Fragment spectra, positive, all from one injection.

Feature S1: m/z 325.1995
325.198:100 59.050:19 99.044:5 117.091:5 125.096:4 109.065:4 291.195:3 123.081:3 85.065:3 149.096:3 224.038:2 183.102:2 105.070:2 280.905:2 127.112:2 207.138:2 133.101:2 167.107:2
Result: Small ions: 167.107 C10H15O2+, 133.101 C10H13+, 127.112 C8H15O+, 125.096 C8H13O+, 123.081 C8H11O+, 117.091 C6H13O2+, 109.065 C7H9O+, 105.070 C8H9+, 99.044 C5H7O2+, 85.065 C5H9O+. Elutes at 185 s.

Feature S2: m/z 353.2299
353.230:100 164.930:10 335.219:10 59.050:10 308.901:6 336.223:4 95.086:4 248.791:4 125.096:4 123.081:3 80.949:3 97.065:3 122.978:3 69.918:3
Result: Tentative composition C18H34NaO5+. A better scan would help confirm this. Estimated probability 0.86. Elutes at 186 s.
Peak assignments: 353.230 = precursor; 335.219 = C18H32NaO4+; 125.096 = C8H13O+; 123.081 = C8H11O+; 97.065 = C6H9O+; 95.086 = C7H11+; 59.050 = C3H7O+

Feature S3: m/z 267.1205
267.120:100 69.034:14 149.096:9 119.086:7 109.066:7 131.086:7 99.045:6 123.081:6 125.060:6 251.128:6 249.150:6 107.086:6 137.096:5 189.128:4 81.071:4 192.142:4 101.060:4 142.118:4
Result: Ion C12H20NaO5+, likely [M+Na]+ of C12H20O5; structure open. A better scan would help confirm this. Estimated probability 0.77. Elutes at 188 s.
Peak assignments: 267.120 = precursor; 149.096 = C10H13O+; 137.096 = C9H13O+; 131.086 = C10H11+; 125.060 = C7H9O2+; 123.081 = C8H11O+; 119.086 = C9H11+; 109.066 = C7H9O+; 107.086 = C8H11+; 101.060 = C5H9O2+; 99.045 = C5H7O2+; 81.071 = C6H9+; 69.034 = C4H5O+

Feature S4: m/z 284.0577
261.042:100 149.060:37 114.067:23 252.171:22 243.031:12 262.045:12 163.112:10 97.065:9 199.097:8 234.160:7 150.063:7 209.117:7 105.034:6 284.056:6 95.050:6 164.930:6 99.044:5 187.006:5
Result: Small ions: 99.044 C5H7O2+, 97.065 C6H9O+, 95.050 C6H7O+. Elutes at 184 s.

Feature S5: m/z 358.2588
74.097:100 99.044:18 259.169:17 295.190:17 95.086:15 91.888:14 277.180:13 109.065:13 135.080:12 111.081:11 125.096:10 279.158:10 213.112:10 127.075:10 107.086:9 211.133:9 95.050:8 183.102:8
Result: Tentative composition C19H36NO5+. Estimated probability 0.81. Elutes at 185 s.
Peak assignments: 277.180 = C17H25O3+; 259.169 = C17H23O2+; 211.133 = C12H19O3+; 183.102 = C10H15O3+; 135.080 = C9H11O+; 127.075 = C7H11O2+; 125.096 = C8H13O+; 111.081 = C7H11O+; 109.065 = C7H9O+; 107.086 = C8H11+; 99.044 = C5H7O2+; 95.086 = C7H11+; 95.050 = C6H7O+

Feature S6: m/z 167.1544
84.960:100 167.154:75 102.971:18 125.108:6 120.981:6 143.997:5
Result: Tentative composition C10H19N2+. The call may need more than this one scan. Much of the strong signal is not assigned to this ion. Elutes at 188 s.

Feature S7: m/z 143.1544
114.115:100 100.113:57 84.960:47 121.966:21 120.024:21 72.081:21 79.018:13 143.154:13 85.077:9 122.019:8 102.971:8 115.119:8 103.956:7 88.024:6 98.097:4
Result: Ion C8H19N2+, likely [M+H]+ of C8H18N2; structure open. Estimated probability 0.74. Elutes at 186 s.
Peak assignments: 143.154 = precursor; 100.113 = C6H14N+; 98.097 = C6H12N+; 85.077 = C4H9N2+; 72.081 = C4H10N+

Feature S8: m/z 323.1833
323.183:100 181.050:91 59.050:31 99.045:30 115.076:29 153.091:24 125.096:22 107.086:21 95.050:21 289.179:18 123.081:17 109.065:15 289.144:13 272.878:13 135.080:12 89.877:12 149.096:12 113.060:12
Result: Tentative composition C16H28NaO5+. This ion alone may not settle the call. Estimated probability 0.58. Elutes at 187 s.
Peak assignments: 323.183 = precursor; 153.091 = C9H13O2+; 149.096 = C10H13O+; 135.080 = C9H11O+; 125.096 = C8H13O+; 123.081 = C8H11O+; 115.076 = C6H11O2+; 113.060 = C6H9O2+; 109.065 = C7H9O+; 107.086 = C8H11+; 99.045 = C5H7O2+; 95.050 = C6H7O+; 59.050 = C3H7O+

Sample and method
Species: Homo sapiens
Mass spectrometer: Q Exactive
Study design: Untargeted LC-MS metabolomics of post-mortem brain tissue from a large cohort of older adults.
Sample metadata: material: brain tissue
Title: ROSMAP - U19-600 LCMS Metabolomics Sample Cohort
Tags: brain
Repository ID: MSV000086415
